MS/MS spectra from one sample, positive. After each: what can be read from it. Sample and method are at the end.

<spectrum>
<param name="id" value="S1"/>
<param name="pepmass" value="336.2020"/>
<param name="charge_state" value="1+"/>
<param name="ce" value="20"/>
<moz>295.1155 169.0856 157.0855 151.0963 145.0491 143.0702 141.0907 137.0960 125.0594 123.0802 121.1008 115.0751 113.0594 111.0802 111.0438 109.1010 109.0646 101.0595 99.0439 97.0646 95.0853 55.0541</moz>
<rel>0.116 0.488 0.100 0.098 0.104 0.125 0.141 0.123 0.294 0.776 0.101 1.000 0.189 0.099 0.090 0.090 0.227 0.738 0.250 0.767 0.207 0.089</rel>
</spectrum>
Likely formula C15H26O7 ([M+NH4]+, ion C15H30NO7+). It comes off at 16.1 min.
Annotated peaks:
55.0541 C4H7+
95.0853 C7H11+
97.0646 C6H9O+
99.0439 C5H7O2+
101.0595 C5H9O2+
109.0646 C7H9O+
109.1010 C8H13+
111.0438 C6H7O2+
111.0802 C7H11O+
113.0594 C6H9O2+
115.0751 C6H11O2+
121.1008 C9H13+
123.0802 C8H11O+
125.0594 C7H9O2+
137.0960 C9H13O+
141.0907 C8H13O2+
143.0702 C7H11O3+
145.0491 C6H9O4+
151.0963 C6H15O4+
157.0855 C8H13O3+
169.0856 C9H13O3+

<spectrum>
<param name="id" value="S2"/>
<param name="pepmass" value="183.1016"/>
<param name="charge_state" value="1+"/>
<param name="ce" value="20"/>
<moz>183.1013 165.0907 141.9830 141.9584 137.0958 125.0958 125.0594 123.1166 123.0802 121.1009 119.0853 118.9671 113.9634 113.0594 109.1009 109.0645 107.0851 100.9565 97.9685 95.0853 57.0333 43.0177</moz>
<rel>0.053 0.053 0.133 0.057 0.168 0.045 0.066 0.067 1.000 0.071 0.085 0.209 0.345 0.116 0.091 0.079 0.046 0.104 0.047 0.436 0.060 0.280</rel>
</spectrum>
Likely formula C10H14O3 ([M+H]+, ion C10H15O3+). It comes off at 16.2 min.
Annotated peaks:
43.0177 C2H3O+
57.0333 C3H5O+
95.0853 C7H11+ (C3H4O3 lost)
107.0851 C8H11+ (C2H4O3 lost)
109.0645 C7H9O+ (C3H6O2 lost)
109.1009 C8H13+ (C2H2O3 lost)
113.0594 C6H9O2+ (C4H6O lost)
119.0853 C9H11+ (CH2O2 + H2O lost)
121.1009 C9H13+ (CH2O3 lost)
123.0802 C8H11O+ (C2H4O2 lost)
125.0594 C7H9O2+ (C3H6O lost)
125.0958 C8H13O+ (C2H2O2 lost)
137.0958 C9H13O+ (CH2O2 lost)
165.0907 C10H13O2+ (H2O lost)
183.1013 C10H15O3+ (precursor)

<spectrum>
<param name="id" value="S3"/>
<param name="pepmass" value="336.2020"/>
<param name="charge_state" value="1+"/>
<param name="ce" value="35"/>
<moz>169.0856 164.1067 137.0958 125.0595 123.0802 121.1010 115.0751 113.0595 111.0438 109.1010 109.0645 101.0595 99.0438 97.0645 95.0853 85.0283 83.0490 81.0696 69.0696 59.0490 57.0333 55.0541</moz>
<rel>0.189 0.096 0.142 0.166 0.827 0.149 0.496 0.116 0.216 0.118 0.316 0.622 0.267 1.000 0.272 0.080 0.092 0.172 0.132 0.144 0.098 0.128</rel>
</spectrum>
Likely formula C15H26O7 ([M+NH4]+, ion C15H30NO7+). It comes off at 16.0 min.
Annotated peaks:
55.0541 C4H7+
57.0333 C3H5O+
59.0490 C3H7O+
69.0696 C5H9+
81.0696 C6H9+
83.0490 C5H7O+
85.0283 C4H5O2+
95.0853 C7H11+
97.0645 C6H9O+
99.0438 C5H7O2+
101.0595 C5H9O2+
109.0645 C7H9O+
109.1010 C8H13+
111.0438 C6H7O2+
113.0595 C6H9O2+
115.0751 C6H11O2+
121.1010 C9H13+
123.0802 C8H11O+
125.0595 C7H9O2+
137.0958 C9H13O+
164.1067 C10H14NO+
169.0856 C9H13O3+

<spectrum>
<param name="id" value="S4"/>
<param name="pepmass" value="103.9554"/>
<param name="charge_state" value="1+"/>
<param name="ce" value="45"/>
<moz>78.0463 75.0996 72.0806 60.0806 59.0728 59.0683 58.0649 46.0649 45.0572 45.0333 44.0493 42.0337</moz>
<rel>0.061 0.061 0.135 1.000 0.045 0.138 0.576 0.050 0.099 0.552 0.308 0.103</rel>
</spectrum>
No annotation. It comes off at 16.2 min.

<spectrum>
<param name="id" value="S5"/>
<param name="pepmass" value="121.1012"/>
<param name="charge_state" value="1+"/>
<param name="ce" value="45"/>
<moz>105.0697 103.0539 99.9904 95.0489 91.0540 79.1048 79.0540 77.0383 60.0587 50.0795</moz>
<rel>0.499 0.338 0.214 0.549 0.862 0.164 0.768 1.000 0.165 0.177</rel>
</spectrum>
Precursor loses C3H6 to 79.0540. Low-mass fragments fit 105.0697 C8H9+, 91.0540 C7H7+, 79.0540 C6H7+, 77.0383 C6H5+. It comes off at 15.9 min.

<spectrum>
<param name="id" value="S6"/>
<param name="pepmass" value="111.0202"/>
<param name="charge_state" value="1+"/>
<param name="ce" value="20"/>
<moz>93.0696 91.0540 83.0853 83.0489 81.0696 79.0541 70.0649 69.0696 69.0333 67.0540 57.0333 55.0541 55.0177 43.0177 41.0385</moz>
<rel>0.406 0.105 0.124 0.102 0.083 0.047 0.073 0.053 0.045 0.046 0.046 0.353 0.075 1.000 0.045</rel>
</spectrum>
Low-mass fragments fit 55.0177 C3H3O+, 43.0177 C2H3O+. The spectrum may be mixed. It comes off at 16.2 min.

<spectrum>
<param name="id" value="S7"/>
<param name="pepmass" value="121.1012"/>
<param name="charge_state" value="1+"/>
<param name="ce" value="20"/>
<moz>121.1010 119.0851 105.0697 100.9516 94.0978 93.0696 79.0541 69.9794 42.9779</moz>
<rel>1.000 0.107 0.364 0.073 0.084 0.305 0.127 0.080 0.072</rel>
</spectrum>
Precursor loses C2H4 to 93.0696, C3H6 to 79.0541. Low-mass fragments fit 119.0851 C9H11+, 105.0697 C8H9+, 93.0696 C7H9+, 79.0541 C6H7+. It comes off at 16.2 min.

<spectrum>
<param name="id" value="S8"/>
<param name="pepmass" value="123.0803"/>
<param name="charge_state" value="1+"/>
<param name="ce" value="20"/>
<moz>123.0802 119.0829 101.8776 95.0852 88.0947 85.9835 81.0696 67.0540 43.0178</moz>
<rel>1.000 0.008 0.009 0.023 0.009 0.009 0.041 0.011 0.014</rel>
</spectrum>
Likely formula C8H10O ([M+H]+, ion C8H11O+). The spectrum may be mixed. It comes off at 16.2 min.
Annotated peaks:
43.0178 C2H3O+ (C6H8 lost)
67.0540 C5H7+ (C3H4O lost)
81.0696 C6H9+ (C2H2O lost)
95.0852 C7H11+ (CO lost)
123.0802 C8H11O+ (precursor)
Candidates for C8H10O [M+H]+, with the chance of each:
0.05 2-Methylbenzyl alcohol, Cc1ccccc1CO
0.04 3-methylbenzyl alcohol, Cc1cccc(CO)c1
0.04 2-Phenylethanol, OCCc1ccccc1
0.03 1-Phenylethanol, CC(O)c1ccccc1
0.84 not listed

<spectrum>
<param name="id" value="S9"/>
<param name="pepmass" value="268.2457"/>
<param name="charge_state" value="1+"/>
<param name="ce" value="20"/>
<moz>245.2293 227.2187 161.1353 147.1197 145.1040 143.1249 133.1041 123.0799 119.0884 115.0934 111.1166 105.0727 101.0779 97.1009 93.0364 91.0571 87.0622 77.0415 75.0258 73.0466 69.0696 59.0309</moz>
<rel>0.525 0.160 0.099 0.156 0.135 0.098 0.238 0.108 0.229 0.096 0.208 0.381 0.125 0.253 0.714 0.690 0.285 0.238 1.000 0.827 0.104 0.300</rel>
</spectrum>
Unknown. It comes off at 16.0 min.

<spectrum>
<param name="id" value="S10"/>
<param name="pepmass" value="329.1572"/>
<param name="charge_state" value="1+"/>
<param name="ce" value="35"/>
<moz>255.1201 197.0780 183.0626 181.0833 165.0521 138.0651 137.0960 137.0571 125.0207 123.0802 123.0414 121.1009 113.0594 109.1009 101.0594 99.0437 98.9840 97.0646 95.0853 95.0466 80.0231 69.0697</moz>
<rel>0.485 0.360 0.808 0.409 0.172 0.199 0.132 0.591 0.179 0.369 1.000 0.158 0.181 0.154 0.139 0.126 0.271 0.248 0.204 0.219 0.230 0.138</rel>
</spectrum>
Likely formula C14H26O7 ([M+Na]+, ion C14H26NaO7+). It comes off at 16.0 min.
Annotated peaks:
69.0697 C5H9+
95.0466 C4H8NaO+
95.0853 C7H11+
97.0646 C6H9O+
99.0437 C5H7O2+
101.0594 C5H9O2+
109.1009 C8H13+
113.0594 C6H9O2+
121.1009 C9H13+
123.0414 C5H8NaO2+
123.0802 C8H11O+
125.0207 C4H6NaO3+
137.0571 C6H10NaO2+
137.0960 C9H13O+
165.0521 C7H10NaO3+
181.0833 C8H14NaO3+
183.0626 C7H12NaO4+
197.0780 C8H14NaO4+
255.1201 C11H20NaO5+ (C3H6O2 lost)

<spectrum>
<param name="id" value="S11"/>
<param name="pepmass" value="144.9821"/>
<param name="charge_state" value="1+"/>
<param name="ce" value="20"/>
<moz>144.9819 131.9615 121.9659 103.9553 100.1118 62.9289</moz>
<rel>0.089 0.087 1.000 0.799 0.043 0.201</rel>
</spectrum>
Reads as inorganic or metal-containing ion. It comes off at 16.1 min.

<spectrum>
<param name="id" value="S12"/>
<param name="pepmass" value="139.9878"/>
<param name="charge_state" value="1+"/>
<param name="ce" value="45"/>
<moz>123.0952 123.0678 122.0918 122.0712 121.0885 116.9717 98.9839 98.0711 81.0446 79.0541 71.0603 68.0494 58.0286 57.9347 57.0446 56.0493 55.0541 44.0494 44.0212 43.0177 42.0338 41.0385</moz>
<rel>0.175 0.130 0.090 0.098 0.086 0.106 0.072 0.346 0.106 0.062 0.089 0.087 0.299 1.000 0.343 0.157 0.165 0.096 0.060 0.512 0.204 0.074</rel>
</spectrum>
Reads as inorganic or metal-containing ion. A better scan would help confirm this. It comes off at 16.0 min.

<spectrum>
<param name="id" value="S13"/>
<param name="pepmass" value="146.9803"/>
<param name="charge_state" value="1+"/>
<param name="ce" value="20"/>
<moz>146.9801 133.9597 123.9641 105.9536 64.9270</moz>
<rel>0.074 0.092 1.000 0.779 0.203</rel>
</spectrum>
Reads as inorganic or metal-containing ion. It comes off at 16.1 min.

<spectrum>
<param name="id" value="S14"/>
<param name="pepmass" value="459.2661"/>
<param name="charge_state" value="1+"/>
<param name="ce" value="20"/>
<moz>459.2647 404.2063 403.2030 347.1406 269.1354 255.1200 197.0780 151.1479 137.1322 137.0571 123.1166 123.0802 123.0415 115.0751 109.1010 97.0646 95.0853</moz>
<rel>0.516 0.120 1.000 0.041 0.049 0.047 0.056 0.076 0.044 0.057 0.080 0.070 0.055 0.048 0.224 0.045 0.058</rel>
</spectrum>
Precursor loses C4H8 to 403.2030. Low-mass fragments fit 151.1479 C11H19+, 123.1166 C9H15+, 123.0802 C8H11O+, 109.1010 C8H13+, 95.0853 C7H11+. It comes off at 16.0 min.

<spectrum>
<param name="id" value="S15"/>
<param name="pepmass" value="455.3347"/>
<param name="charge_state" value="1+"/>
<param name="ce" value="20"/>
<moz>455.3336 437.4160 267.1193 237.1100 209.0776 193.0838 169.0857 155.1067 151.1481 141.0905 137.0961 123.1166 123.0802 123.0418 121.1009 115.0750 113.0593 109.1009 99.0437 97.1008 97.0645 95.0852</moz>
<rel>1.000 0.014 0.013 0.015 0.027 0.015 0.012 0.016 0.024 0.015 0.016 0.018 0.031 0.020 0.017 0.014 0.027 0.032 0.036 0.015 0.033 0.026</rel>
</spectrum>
Formula candidates: C24H48NaO6+ (score 0.08, explains 83%). Low-mass fragments fit 169.0857 C9H13O3+, 155.1067 C9H15O2+, 151.1481 C11H19+, 141.0905 C8H13O2+, 137.0961 C9H13O+, 123.1166 C9H15+, 123.0802 C8H11O+, 121.1009 C9H13+, 115.0750 C6H11O2+, 113.0593 C6H9O2+, 109.1009 C8H13+, 99.0437 C5H7O2+, 97.1008 C7H13+, 97.0645 C6H9O+, 95.0852 C7H11+. It comes off at 16.0 min.

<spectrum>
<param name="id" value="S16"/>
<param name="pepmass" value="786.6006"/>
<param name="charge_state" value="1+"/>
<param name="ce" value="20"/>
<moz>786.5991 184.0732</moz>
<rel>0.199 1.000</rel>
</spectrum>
Ion formula probably C44H85NO8P+. Class: Glycerophospholipids. It comes off at 16.0 min.
Annotated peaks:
184.0732 C5H15NO4P+
786.5991 C44H85NO8P+ (precursor)

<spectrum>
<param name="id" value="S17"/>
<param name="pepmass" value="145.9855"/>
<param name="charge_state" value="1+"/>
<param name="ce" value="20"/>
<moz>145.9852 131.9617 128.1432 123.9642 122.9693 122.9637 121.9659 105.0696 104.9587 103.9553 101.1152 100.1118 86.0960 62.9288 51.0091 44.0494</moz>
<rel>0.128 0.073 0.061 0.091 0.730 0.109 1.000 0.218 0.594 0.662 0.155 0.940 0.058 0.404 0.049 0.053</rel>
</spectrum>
No confident match or formula. It comes off at 16.2 min.

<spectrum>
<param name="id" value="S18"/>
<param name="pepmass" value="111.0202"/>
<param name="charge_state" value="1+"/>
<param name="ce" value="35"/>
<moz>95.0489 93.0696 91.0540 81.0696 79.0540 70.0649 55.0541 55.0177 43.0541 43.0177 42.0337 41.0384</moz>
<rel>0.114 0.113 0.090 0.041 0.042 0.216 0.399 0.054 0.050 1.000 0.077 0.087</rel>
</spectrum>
Low-mass fragments fit 55.0177 C3H3O+, 43.0541 C3H7+, 43.0177 C2H3O+. The spectrum may be mixed. It comes off at 16.0 min.

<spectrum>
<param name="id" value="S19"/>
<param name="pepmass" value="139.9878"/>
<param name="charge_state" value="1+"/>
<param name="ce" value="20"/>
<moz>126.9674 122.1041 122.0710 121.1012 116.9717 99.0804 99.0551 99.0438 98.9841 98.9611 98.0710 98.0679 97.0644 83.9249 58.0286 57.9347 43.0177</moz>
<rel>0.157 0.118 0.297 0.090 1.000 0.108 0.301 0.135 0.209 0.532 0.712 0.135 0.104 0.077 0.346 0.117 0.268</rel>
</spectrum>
Reads as inorganic or metal-containing ion. A better scan would help confirm this. It comes off at 15.9 min.

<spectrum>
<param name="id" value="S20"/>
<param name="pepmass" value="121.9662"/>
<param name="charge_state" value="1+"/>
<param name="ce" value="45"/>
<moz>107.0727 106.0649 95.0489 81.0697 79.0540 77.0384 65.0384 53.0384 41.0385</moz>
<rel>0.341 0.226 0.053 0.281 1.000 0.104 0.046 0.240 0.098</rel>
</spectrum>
No annotation. The spectrum may be mixed. It comes off at 16.1 min.

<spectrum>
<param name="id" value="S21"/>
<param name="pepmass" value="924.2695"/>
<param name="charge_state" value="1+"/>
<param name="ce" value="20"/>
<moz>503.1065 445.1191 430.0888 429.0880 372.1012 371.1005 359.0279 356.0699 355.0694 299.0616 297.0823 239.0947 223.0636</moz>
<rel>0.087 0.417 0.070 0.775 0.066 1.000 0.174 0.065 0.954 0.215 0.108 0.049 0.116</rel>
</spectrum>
Reads as siloxane background ion. It comes off at 16.0 min.

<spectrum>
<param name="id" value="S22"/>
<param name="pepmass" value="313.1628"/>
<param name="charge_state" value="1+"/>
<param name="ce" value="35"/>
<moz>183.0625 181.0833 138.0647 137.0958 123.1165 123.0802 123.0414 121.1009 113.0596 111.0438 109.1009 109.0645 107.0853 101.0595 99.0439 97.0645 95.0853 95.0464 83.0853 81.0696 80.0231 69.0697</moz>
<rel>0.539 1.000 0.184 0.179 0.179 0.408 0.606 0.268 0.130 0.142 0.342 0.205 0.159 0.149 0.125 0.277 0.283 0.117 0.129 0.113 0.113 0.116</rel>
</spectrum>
Likely formula C14H26O6 ([M+Na]+, ion C14H26NaO6+). It comes off at 16.0 min.
Annotated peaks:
69.0697 C5H9+
81.0696 C6H9+
83.0853 C6H11+
95.0464 C4H8NaO+
95.0853 C7H11+
97.0645 C6H9O+
99.0439 C5H7O2+
101.0595 C5H9O2+
107.0853 C8H11+
109.0645 C7H9O+
109.1009 C8H13+
111.0438 C6H7O2+
113.0596 C6H9O2+
121.1009 C9H13+
123.0414 C5H8NaO2+
123.0802 C8H11O+
123.1165 C9H15+
137.0958 C9H13O+
181.0833 C8H14NaO3+
183.0625 C7H12NaO4+

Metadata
Sample origin: Homo sapiens
Mass spectrometer: Thermo Orbitrap Fusion Lumos Tribrid
Health: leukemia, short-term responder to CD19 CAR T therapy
Treatment: untreated control
Material: CAR-T cells
Method: reversed-phase positive mode
This injection: outcome: Short term responders
Data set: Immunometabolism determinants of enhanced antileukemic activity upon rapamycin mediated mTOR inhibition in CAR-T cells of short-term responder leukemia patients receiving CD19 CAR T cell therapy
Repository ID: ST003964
